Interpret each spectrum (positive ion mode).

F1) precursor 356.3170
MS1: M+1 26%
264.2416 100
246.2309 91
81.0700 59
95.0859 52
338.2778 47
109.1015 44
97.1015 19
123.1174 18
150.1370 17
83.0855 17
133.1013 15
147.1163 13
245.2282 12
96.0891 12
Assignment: Fragments: 109.1015 C8H13+, 95.0859 C7H11+, 81.0700 C6H9+. Tentative composition C21H42NO3+. Elutes at 2.2 min. CE 30.

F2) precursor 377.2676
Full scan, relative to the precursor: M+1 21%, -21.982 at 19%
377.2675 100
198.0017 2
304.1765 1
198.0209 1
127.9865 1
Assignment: Ion formula C21H38NaO4+; adduct and structure open. This ion alone may not settle the call. Elutes at 2.3 min. CE 30.

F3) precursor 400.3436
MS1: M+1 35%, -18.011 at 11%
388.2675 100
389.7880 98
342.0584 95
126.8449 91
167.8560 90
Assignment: Tentative composition C23H46NO4+. Much of the strong signal is not assigned to this ion. Elutes at 2.2 min. CE 30.

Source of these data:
Instrument: Thermo Q Exactive Plus Orbitrap
Run type: pooled QC
Method: CSH, positive mode
This injection: material: Jejunum
Title: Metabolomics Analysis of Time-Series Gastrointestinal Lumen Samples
